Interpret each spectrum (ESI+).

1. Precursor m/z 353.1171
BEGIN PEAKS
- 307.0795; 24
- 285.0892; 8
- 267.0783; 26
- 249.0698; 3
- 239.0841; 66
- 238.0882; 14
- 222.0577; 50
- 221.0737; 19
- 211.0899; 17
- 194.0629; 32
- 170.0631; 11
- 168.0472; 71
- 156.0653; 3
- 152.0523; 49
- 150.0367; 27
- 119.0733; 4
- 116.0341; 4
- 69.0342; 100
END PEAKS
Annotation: C16H21N2O5S+; most likely C16H20N2O5S as [M+H]+. No structure assigned. Estimated probability 0.77. Retention 1640 s.
Annotated peaks: 285.0892 = C12H17N2O4S+ (C4H4O lost); 267.0783 = C12H15N2O3S+ (C4H6O2 lost); 239.0841 = C11H15N2O2S+; 238.0882 = C12H16NO2S+; 222.0577 = C11H12NO2S+; 221.0737 = C11H13N2OS+; 211.0899 = C10H15N2OS+; 194.0629 = C10H12NOS+; 170.0631 = C8H12NOS+; 168.0472 = C8H10NOS+; 152.0523 = C8H10NS+; 150.0367 = C8H8NS+; 69.0342 = C4H5O+

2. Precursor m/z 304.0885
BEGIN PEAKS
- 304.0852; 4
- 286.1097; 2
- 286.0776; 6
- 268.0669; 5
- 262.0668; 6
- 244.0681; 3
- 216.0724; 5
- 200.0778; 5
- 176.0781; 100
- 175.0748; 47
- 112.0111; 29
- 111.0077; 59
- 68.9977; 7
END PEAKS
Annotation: Tentative composition C16H15O6+. The selected precursor is its M+1 isotope peak. Retention 1656 s.

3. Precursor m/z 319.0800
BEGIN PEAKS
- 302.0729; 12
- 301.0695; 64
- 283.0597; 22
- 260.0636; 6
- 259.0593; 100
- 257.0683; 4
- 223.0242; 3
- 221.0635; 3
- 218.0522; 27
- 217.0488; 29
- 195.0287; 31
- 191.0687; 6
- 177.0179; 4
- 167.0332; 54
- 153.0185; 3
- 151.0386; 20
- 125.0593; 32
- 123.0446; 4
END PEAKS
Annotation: Tentatively Octoketide 4b, Cc1cc(O)cc2c1C(=O)CC(O)(Cc1cc(=O)cc(O)o1)O2 or a related isomer (C16H14O7, [M+H]+). Estimated probability 0.58. Retention 1660 s.
Possible structures for C16H14O7 [M+H]+ (probability): Octoketide 4b, Cc1cc(O)cc2c1C(=O)CC(O)(Cc1cc(=O)cc(O)o1)O2: 0.17; something else: 0.83
Annotated peaks: 301.0695 = C16H13O6+ (H2O lost); 283.0597 = C16H11O5+ (2 H2O lost); 259.0593 = C14H11O5+ (C2H4O2 lost); 217.0488 = C12H9O4+; 195.0287 = C9H7O5+; 167.0332 = C8H7O4+; 151.0386 = C8H7O3+; 125.0593 = C7H9O2+

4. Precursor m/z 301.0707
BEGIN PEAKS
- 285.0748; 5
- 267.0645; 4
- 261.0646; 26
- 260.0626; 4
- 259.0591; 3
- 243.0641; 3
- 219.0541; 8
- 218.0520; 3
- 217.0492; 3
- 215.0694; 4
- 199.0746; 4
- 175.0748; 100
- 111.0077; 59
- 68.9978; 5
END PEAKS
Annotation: Composition C16H13O6+; not identified further. Retention 1669 s.

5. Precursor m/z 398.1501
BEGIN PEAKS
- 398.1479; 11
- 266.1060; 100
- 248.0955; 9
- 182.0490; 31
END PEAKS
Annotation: Likely 2-Methylthioribosyl-trans-zeatin, CSc1nc(NCC=C(C)CO)c2ncn(C3OC(CO)C(O)C3O)c2n1 (C16H23N5O5S, [M+H]+). Estimated probability 0.71. Retention 1677 s.
Possible structures for C16H23N5O5S [M+H]+ (probability): 2-Methylthioribosyl-trans-zeatin, CSc1nc(NCC=C(C)CO)c2ncn(C3OC(CO)C(O)C3O)c2n1: 0.71; something else: 0.29
Annotated peaks: 398.1479 = C16H24N5O5S+ (precursor); 266.1060 = C11H16N5OS+; 182.0490 = C6H8N5S+

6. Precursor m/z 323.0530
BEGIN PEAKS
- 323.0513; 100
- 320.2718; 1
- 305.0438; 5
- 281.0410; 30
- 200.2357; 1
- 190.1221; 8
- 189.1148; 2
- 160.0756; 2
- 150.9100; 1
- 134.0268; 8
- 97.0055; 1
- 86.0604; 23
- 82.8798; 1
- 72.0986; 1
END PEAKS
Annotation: Composition C16H12NaO6+; not identified further. This ion alone may not settle the call. Retention 1686 s.

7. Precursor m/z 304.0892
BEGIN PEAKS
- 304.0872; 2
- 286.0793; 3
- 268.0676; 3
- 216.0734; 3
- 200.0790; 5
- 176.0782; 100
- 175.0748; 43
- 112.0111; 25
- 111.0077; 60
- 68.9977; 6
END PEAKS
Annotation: Tentative composition C16H15O6+. The selected precursor is its M+1 isotope peak. Retention 1689 s.

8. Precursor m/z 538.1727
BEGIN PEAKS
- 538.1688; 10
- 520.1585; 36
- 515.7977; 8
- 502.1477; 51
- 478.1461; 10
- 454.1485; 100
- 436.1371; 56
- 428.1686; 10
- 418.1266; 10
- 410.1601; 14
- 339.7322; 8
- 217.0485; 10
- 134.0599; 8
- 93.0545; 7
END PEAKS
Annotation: Tentative formulas, best first: C28H28NO10+ (90% of fragment height). If C28H28NO10+: fragment formulas: 520.1585 C28H26NO9+, 502.1477 C28H24NO8+, 478.1461 C26H24NO8+, 454.1485 C24H24NO8+, 436.1371 C24H22NO7+, 418.1266 C24H20NO6+, 410.1601 C23H24NO6+, 217.0485 C12H9O4+, 134.0599 C8H8NO+, 93.0545 C3H9O3+. Retention 1692 s.

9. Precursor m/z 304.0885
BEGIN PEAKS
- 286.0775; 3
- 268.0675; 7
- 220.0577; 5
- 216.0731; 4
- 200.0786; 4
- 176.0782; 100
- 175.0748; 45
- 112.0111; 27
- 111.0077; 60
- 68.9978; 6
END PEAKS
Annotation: Small ions: 111.0077 C5H3O3+. Tentative formulas, best first: C11H19N3O3PS+ (93% of fragment height). Retention 1713 s.

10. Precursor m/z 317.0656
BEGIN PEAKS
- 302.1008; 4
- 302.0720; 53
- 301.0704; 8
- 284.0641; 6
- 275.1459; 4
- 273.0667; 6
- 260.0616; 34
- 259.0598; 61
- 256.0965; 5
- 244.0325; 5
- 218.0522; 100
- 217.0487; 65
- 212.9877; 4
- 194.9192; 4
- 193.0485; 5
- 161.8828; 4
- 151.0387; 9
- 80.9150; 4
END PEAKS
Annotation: Tentative composition C16H13O7+. Some main peaks are unassigned, so the spectrum may be mixed. Retention 1716 s.

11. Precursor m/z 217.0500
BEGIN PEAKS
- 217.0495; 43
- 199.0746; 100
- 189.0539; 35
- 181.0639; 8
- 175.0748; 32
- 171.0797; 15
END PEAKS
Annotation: Composition C12H9O4+; not identified further. May be an in-source fragment. Retention 1717 s.

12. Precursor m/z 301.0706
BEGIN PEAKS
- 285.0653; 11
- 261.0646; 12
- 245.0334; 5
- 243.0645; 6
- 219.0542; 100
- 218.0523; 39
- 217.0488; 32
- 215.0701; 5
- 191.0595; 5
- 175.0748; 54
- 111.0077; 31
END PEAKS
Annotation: Tentative composition C16H13O6+. Some main peaks are unassigned, so the spectrum may be mixed. Retention 1720 s.

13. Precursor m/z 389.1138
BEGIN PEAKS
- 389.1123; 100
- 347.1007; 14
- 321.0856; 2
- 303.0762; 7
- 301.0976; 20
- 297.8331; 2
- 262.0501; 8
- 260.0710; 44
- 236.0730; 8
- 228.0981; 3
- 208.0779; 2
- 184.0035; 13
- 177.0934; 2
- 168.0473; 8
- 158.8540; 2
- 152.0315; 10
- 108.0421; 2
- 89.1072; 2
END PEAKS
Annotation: Tentative composition C17H22N2NaO5S+. Estimated probability 0.53. Retention 1725 s.
Annotated peaks: 389.1123 = C17H22N2NaO5S+ (precursor); 303.0762 = C13H16N2NaO3S+ (C4H6O2 lost); 301.0976 = C14H18N2NaO2S+ (C3H4O3 lost); 262.0501 = C11H13NNaO3S+; 260.0710 = C12H15NNaO2S+; 236.0730 = C12H14NO2S+; 228.0981 = C12H15NNaO2+; 208.0779 = C11H14NOS+; 177.0934 = C8H17O2S+; 168.0473 = C8H10NOS+; 152.0315 = C5H7NNaO3+; 108.0421 = C4H7NNaO+

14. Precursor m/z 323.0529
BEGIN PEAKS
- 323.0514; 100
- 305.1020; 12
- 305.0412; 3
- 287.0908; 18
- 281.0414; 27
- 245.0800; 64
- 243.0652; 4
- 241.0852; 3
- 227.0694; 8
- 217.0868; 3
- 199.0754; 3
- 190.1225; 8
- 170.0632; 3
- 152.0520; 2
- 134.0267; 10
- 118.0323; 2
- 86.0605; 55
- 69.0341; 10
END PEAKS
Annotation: Composition C16H12NaO6+; not identified further. This ion alone may not settle the call. Some main peaks are unassigned, so the spectrum may be mixed. Retention 1727 s.

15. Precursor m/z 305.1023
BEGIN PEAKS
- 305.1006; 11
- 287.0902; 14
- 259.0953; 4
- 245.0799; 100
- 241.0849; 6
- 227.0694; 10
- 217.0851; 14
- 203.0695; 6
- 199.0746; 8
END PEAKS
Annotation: Composition C16H17O6+; not identified further. This scan alone may not settle the call. Estimated probability 0.97. Retention 1733 s.
Annotated peaks: 305.1006 = C16H17O6+ (precursor); 287.0902 = C16H15O5+ (H2O lost); 259.0953 = C15H15O4+ (CH2O2 lost); 245.0799 = C14H13O4+ (C2H4O2 lost); 241.0849 = C15H13O3+ (CH2O2 + H2O lost); 227.0694 = C14H11O3+ (C2H6O3 lost); 217.0851 = C13H13O3+ (C3H4O3 lost); 203.0695 = C12H11O3+; 199.0746 = C13H11O2+

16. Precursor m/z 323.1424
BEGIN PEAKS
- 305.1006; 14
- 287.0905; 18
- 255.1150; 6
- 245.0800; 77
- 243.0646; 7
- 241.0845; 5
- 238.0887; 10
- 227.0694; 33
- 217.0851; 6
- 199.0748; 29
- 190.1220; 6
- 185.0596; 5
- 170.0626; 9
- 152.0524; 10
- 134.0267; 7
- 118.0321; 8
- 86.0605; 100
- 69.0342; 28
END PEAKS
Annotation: C16H23N2O3S+; most likely C16H22N2O3S as [M+H]+. No structure assigned. Estimated probability 0.84. Retention 1739 s.
Annotated peaks: 255.1150 = C12H19N2O2S+ (C4H4O lost); 238.0887 = C12H16NO2S+ (C4H7NO lost); 217.0851 = C13H13O3+; 199.0748 = C13H11O2+; 190.1220 = C12H16NO+; 185.0596 = C12H9O2+; 170.0626 = C8H12NOS+; 152.0524 = C8H10NS+; 134.0267 = C4H8NO2S+; 118.0321 = C4H8NOS+; 86.0605 = C4H8NO+; 69.0342 = C4H5O+

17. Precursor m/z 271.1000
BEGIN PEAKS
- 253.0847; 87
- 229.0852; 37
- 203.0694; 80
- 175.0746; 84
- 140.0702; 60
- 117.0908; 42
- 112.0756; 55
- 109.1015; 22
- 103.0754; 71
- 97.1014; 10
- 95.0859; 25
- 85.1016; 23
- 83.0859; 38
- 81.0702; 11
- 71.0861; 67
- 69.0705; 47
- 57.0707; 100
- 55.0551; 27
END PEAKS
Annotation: Small ions: 109.1015 C8H13+, 103.0754 C5H11O2+, 97.1014 C7H13+, 95.0859 C7H11+, 85.1016 C6H13+, 83.0859 C6H11+, 81.0702 C6H9+, 71.0861 C5H11+, 69.0705 C5H9+. Retention 1742 s.

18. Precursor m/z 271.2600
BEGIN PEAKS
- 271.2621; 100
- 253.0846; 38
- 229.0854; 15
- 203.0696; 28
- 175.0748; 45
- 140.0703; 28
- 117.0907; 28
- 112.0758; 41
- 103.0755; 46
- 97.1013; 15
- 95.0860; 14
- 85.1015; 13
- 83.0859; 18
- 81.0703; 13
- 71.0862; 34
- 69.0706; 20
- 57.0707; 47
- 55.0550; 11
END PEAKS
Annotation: Small ions: 71.0862 C5H11+, 69.0706 C5H9+, 55.0550 C4H7+. Retention 1744 s.

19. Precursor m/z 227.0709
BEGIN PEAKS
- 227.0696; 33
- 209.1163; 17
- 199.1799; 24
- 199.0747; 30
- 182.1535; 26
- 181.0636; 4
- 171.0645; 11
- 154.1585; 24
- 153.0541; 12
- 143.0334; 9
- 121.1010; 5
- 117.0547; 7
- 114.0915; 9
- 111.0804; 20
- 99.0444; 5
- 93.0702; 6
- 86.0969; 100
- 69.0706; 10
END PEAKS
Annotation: Precursor loses CO to 199.0747. Small ions: 117.0547 C5H9O3+, 86.0969 C5H12N+, 69.0706 C5H9+. Retention 1745 s.

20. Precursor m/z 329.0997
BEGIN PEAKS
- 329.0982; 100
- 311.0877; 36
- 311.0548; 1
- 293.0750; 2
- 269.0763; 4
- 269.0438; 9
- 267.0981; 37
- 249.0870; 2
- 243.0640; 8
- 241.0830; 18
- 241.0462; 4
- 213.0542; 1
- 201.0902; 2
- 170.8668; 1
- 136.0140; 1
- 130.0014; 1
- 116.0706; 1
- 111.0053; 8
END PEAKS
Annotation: C16H18NaO6+; most likely C16H18O6 as [M+Na]+. No structure assigned. Estimated probability 0.80. Retention 1746 s.
Annotated peaks: 329.0982 = C16H18NaO6+ (precursor); 311.0877 = C16H16NaO5+ (H2O lost); 267.0981 = C15H16NaO3+ (CH2O3 lost); 249.0870 = C15H14NaO2+ (CH4O4 lost); 243.0640 = C14H11O4+ (C2H7NaO2 lost); 241.0830 = C13H14NaO3+ (C3H4O3 lost); 241.0462 = C12H10NaO4+ (C4H8O2 lost); 201.0902 = C13H13O2+; 111.0053 = C3H4NaO3+

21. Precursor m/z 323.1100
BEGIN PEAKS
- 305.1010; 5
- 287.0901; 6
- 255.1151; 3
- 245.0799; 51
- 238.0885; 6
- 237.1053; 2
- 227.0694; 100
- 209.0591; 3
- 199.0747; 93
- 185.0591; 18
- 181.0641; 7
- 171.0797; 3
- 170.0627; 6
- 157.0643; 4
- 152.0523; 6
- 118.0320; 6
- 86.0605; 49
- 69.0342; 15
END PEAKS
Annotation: Small ions: 86.0605 C4H8NO+, 69.0342 C4H5O+. Retention 1749 s.

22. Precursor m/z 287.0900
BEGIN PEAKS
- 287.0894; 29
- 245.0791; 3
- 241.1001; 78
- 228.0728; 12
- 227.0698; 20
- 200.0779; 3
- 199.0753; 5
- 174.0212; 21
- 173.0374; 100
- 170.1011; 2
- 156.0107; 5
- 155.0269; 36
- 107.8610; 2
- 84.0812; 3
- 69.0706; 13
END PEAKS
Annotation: Tentative composition C16H15O5+. This ion alone may not settle the call. Retention 1758 s.

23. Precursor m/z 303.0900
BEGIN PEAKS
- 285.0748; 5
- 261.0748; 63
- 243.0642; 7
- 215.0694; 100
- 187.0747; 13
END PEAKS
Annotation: Reads as metal adduct ion. Estimated probability 0.52. Retention 1762 s.

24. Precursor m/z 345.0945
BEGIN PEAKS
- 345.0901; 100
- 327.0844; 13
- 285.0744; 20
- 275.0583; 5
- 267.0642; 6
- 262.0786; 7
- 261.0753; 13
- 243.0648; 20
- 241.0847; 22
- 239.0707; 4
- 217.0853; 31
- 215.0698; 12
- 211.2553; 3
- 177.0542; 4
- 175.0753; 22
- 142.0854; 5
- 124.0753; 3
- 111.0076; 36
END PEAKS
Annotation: Precursor loses H2O to 327.0844. Small ions: 111.0076 C5H3O3+. Retention 1764 s.

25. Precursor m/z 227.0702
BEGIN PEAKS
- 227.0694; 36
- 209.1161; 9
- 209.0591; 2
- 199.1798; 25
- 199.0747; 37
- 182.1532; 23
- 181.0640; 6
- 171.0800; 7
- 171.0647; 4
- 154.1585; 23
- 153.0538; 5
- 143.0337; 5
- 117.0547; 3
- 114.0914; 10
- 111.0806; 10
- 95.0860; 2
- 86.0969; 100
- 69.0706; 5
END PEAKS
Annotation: Precursor loses CO to 199.0747. Small ions: 86.0969 C5H12N+, 69.0706 C5H9+. Retention 1769 s.

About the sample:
Species: Streptomyces coelicolor
Instrument: Diones UltiMate 3000
Preparation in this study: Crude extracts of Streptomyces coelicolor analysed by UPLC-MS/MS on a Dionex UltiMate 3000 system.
Data set: Streptomyces data August 2019
